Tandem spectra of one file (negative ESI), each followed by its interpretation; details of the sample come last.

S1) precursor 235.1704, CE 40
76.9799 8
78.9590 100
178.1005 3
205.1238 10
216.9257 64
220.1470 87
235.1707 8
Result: Ion formula C15H23O2-; adduct and structure open. Some main peaks are unassigned, so the spectrum may be mixed. The spectrum may be mixed. It comes off at 16.6 min.

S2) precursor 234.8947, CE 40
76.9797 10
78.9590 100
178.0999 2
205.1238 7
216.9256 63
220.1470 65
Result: Likely inorganic or metal-containing ion. The spectrum may be mixed. It comes off at 16.6 min.

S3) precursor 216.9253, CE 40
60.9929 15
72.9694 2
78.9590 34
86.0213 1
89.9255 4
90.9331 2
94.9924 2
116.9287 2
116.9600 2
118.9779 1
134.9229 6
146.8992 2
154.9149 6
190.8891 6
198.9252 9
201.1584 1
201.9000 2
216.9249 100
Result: Likely inorganic or metal-containing ion. The spectrum may be mixed. It comes off at 16.5 min.

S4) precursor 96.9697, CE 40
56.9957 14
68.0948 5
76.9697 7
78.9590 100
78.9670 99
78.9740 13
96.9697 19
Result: Likely inorganic or metal-containing ion. It comes off at 16.5 min.

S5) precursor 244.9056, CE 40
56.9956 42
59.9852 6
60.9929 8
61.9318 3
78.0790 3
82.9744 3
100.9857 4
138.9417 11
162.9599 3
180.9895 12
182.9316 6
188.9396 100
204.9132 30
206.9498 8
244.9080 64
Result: Likely inorganic or metal-containing ion. It comes off at 16.6 min.

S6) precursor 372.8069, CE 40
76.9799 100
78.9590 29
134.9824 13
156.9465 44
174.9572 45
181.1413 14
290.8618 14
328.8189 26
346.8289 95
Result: Likely inorganic or metal-containing ion. It comes off at 16.6 min.

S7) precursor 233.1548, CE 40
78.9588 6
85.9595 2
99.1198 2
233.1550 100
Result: Best ion formula, uncertain: C15H21O2-. It comes off at 16.6 min.

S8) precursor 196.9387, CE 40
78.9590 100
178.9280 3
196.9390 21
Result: Likely inorganic or metal-containing ion. It comes off at 16.6 min.

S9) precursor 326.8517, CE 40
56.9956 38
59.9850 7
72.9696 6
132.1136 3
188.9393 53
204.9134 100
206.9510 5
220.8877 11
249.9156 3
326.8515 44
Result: Likely inorganic or metal-containing ion. It comes off at 16.5 min.

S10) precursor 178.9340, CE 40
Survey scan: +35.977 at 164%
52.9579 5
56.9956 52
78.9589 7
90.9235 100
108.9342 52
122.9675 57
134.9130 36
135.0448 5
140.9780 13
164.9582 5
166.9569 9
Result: Likely inorganic or metal-containing ion. It comes off at 16.6 min.

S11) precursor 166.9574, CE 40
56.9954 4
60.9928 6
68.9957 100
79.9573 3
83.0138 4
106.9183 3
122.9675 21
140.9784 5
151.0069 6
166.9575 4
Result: Likely inorganic or metal-containing ion. A better scan would help confirm this. The spectrum may be mixed. It comes off at 16.5 min.

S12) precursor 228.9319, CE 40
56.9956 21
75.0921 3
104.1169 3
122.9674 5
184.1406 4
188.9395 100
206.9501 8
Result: Likely inorganic or metal-containing ion. It comes off at 16.5 min.

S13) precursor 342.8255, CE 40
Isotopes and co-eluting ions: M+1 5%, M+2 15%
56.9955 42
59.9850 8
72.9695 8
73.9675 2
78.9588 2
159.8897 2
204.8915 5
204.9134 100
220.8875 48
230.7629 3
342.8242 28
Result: Likely inorganic or metal-containing ion. It comes off at 16.6 min.

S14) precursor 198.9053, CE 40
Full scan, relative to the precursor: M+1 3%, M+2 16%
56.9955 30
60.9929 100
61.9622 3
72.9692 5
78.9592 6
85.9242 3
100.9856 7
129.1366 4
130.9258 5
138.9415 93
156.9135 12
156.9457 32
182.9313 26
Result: Likely inorganic or metal-containing ion. It comes off at 16.5 min.

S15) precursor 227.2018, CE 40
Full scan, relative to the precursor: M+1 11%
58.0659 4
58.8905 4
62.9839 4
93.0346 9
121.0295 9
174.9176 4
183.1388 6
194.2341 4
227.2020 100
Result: Best ion formula, uncertain: C14H27O2-. It comes off at 16.6 min.

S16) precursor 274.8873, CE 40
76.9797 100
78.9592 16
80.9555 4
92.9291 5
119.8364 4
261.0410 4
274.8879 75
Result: Likely inorganic or metal-containing ion. It comes off at 16.6 min.

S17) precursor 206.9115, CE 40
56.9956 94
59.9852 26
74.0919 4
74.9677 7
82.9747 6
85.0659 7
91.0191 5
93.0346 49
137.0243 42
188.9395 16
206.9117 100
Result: Unknown. The spectrum may be mixed. It comes off at 16.5 min.

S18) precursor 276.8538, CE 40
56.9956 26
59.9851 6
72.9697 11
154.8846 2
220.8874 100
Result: Likely inorganic or metal-containing ion. It comes off at 16.6 min.

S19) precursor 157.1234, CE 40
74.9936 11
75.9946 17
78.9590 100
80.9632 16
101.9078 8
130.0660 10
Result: Best ion formula, uncertain: C9H17O2-. Some main peaks are unassigned, so the spectrum may be mixed. The spectrum may be mixed. It comes off at 16.5 min.

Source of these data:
Instrument: Thermo Q Exactive HF-X Orbitrap
Run type: pooled QC
Method: negative ion data-dependent MS/MS
Sample: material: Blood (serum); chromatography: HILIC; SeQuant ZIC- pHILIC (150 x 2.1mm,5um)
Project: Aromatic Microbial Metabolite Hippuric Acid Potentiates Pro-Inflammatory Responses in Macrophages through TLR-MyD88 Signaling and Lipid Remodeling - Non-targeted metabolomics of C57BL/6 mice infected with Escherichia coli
